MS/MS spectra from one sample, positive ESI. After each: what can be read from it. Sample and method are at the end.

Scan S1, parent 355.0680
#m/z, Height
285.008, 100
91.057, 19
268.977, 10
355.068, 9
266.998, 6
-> Likely siloxane background ion. RT = 39.6 min

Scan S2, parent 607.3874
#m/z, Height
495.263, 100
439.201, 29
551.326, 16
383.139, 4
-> Ion C38H56O4P+, likely [M+H]+ of C38H55O4P; structure open. Likely class: Organic phosphoric acids and derivatives. RT = 40.1 min.
Assigned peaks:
  439.201 C26H32O4P+ loss of C12H24
  495.263 C30H40O4P+ loss of C8H16
  551.326 C34H48O4P+ loss of C4H8
Candidates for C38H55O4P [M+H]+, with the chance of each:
  CC(C)(C)c1ccc(OP(=O)(Oc2ccc(C(C)(C)C)cc2C(C)(C)C)Oc2ccc(C(C)(C)C)cc2C(C)(C)C)cc1 (in silico) 0.16
  (2-tert-butylphenyl) bis(2,4-ditert-butylphenyl) phosphate, CC(C)(C)c1ccc(OP(=O)(Oc2ccccc2C(C)(C)C)Oc2ccc(C(C)(C)C)cc2C(C)(C)C)c(C(C)(C)C)c1 0.04
  not listed 0.80

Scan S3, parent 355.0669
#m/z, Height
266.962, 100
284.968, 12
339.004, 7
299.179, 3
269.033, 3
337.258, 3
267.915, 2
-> Likely siloxane background ion. A better scan would help confirm this. RT = 37.4 min

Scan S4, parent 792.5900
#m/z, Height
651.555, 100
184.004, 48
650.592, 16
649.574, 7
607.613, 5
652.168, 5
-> Ion formula probably C46H83NO7P+. A better scan would help confirm this. RT = 39.0 min.
Assigned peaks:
  607.613 C44H79+ loss of C2H4NO7P

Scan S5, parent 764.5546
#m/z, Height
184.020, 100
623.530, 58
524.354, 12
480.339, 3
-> Ion formula probably C44H79NO7P+. Much of the strong signal is not assigned to this ion. RT = 37.6 min

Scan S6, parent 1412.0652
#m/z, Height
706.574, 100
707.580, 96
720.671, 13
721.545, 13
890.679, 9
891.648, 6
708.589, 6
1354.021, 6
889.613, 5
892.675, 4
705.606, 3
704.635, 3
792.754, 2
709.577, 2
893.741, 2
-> Ion formula probably C76H153N2O16P2+. Another ion of the same compound would help confirm this. Much of the strong signal is not assigned to this ion. RT = 36.9 min

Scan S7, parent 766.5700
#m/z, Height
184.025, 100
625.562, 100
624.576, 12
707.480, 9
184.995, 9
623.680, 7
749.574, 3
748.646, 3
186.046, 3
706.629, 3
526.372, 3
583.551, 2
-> Ion formula probably C44H81NO7P+. A better scan would help confirm this. RT = 37.3 min

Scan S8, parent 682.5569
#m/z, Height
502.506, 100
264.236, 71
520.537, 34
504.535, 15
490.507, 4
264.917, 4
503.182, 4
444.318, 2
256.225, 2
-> Likely inorganic or metal-containing ion. RT = 38.7 min

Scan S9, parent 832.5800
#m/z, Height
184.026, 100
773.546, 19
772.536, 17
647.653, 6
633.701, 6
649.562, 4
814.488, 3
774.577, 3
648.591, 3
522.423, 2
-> Ion formula probably C46H84NNaO8P+. Another ion of the same compound would help confirm this. RT = 39.9 min

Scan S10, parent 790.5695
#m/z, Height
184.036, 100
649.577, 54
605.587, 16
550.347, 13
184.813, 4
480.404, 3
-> A weak lead: PC O-38:7, C46H80NO7P, [M+H]+. RT = 39.9 min.
Assigned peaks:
  184.036 C4H11NO5P+
  605.587 C43H75N+•
  649.577 C44H75NO2+•

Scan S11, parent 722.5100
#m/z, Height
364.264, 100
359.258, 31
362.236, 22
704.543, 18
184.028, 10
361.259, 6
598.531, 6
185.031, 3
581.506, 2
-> Ion formula probably C41H73NO7P+. RT = 38.7 min

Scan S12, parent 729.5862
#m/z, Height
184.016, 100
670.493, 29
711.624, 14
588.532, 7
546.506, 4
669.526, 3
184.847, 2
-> Ion formula probably C41H82N2O6P+. A better scan would help confirm this. RT = 37.8 min

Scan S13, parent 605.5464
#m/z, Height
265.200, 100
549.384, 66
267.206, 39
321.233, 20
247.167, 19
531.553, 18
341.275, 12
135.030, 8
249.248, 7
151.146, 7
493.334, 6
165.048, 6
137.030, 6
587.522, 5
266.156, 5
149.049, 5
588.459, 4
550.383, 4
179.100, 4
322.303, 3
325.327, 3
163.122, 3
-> Composition C39H73O4+; not identified further. A better scan would help confirm this. Much of the strong signal is not assigned to this ion. RT = 38.5 min

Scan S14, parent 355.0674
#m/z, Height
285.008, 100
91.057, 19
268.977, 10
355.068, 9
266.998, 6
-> Likely siloxane background ion. RT = 38.6 min

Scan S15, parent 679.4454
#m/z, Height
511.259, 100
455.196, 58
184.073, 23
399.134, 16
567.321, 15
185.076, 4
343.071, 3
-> Ion C42H64O5P+, likely [M+H]+ of C42H63O5P; structure open. Likely class: Organic phosphoric acids and derivatives. RT = 37.2 min.
Assigned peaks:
  399.134 C22H24O5P+
  455.196 C26H32O5P+
  511.259 C30H40O5P+ loss of C12H24
  567.321 C34H48O5P+ loss of C8H16

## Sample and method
Organism: Homo sapiens
Mass spectrometer: LTQ Orbitrap Velos
Preparation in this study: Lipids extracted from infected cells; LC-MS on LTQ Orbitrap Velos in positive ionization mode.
Treatment: icSARS-CoV infection
Time: 0 h post-infection
Material: cells
Strain: 2B4
Dose: MOI 5
Method: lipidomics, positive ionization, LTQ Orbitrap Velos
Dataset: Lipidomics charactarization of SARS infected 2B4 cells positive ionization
Tags: proteomics
